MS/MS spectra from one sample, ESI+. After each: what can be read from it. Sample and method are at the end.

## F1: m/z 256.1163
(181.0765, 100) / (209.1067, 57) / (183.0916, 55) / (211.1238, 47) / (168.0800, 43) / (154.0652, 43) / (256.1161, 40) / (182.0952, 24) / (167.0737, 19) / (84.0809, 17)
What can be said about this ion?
Ion formula C15H15N2O2+; adduct and structure open. The selected precursor is its M+1 isotope peak. (p = 0.90). Retention time: 4.7 min.

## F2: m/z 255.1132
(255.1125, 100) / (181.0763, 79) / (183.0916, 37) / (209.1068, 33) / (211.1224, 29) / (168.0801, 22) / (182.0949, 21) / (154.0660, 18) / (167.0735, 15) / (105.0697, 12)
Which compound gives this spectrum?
C15H15N2O2+; most likely C15H14N2O2 as [M+H]+. No structure assigned. (p = 0.70). Retention time: 4.7 min.
Peak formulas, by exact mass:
  m/z 105.0697 C8H9+
  m/z 154.0660 C11H8N+
  m/z 167.0735 C12H9N+•
  m/z 168.0801 C12H10N+ (C3H5NO2 lost)
  m/z 181.0763 C12H9N2+ (C3H6O2 lost)
  m/z 183.0916 C12H11N2+ (C3H4O2 lost)
  m/z 209.1068 C14H13N2+ (CH2O2 lost)
  m/z 211.1224 C14H15N2+ (CO2 lost)
  m/z 255.1125 precursor

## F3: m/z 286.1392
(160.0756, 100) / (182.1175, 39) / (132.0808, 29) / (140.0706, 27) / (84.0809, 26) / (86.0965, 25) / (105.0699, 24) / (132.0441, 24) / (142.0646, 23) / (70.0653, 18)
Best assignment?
Candidate ion formulas, none certain: C12H20N3O5+ (score 0.67, explains 100%). If right, neutral C12H19N3O5, [M+H]+. If C12H20N3O5+: assigned ions: 182.1175 C10H16NO2+, 160.0756 C10H10NO+, 142.0646 C10H8N+, 140.0706 C7H10NO2+, 132.0808 C9H10N+, 132.0441 C8H6NO+, 105.0699 C8H9+, 86.0965 C5H12N+, 84.0809 C5H10N+, 70.0653 C4H8N+. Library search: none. Retention time: 3.4 min.

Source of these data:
Source: Pseudoalteromonas
Instrument: impact II
Material: bacterial culture from coral isolate
Extract: dried (lyophilized) material
